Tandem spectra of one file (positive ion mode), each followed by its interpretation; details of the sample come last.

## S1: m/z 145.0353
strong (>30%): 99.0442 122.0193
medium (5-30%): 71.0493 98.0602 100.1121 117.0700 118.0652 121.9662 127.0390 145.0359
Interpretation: Fragments with one fitting formula: 99.0442 C5H7O2+, 71.0493 C4H7O+. Formula: undetermined. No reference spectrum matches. It comes off at 192 s.

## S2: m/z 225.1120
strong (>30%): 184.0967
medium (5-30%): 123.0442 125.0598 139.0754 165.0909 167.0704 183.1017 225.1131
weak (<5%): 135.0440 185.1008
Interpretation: Likely formula C12H16O4 ([M+H]+, ion C12H17O4+). Some main peaks are unassigned, so the spectrum may be mixed. It comes off at 192 s.

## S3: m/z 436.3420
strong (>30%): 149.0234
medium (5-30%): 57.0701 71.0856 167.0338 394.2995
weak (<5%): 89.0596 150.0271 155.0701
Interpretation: Likely formula C26H42O4 ([M+NH4]+, ion C26H46NO4+). It comes off at 193 s.
Peak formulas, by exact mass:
  m/z 57.0701 C4H9+
  m/z 71.0856 C5H11+
  m/z 149.0234 C8H5O3+
  m/z 167.0338 C8H7O4+
Possible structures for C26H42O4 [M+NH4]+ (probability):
  0.11 Dinonyl phthalate, CCCCCCCCCOC(=O)c1ccccc1C(=O)OCCCCCCCCC
  0.05 Octyl decyl phthalate, CCCCCCCCCCOC(=O)c1ccccc1C(=O)OCCCCCCCC
  0.04 1-O-heptyl 2-O-undecyl benzene-1,2-dicarboxylate, CCCCCCCCCCCOC(=O)c1ccccc1C(=O)OCCCCCCC
  0.03 bis(2-ethylheptyl) benzene-1,2-dicarboxylate, CCCCCC(CC)COC(=O)c1ccccc1C(=O)OCC(CC)CCCCC
  0.77 not listed

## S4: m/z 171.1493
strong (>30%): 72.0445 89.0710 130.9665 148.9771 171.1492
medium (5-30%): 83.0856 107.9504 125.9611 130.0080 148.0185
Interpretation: Best ion formula, uncertain: C9H19N2O+. It comes off at 194 s.

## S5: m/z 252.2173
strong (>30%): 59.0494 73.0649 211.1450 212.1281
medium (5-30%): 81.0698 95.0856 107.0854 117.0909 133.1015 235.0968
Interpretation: Likely formula C12H26O4 ([M+NH4]+, ion C12H30NO4+). This scan alone may not settle the call. It comes off at 189 s.
Peak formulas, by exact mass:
  m/z 59.0494 C3H7O+
  m/z 73.0649 C4H9O+
  m/z 81.0698 C6H9+
  m/z 95.0856 C7H11+
  m/z 107.0854 C8H11+
  m/z 117.0909 C6H13O2+
  m/z 133.1015 C10H13+

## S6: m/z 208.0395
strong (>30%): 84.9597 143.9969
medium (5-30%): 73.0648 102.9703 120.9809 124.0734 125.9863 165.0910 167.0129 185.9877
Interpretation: Likely calcium adduct ion: CaC7H10N3O2+. It comes off at 190 s.

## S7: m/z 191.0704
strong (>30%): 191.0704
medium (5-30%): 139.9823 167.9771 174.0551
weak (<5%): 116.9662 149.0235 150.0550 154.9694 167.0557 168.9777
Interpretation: Best ion formula, uncertain: C11H11O3+. This scan alone may not settle the call. It comes off at 186 s.

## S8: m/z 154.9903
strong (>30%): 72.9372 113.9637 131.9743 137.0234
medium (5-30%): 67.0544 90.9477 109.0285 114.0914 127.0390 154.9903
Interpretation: Likely iron adduct ion: FeC4H7N2O+. It comes off at 190 s.

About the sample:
MS platform: Q Exactive
Method: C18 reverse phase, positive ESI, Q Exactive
Run type: blank
Dataset: Chemical and Genetic Fungal Diversity
Repository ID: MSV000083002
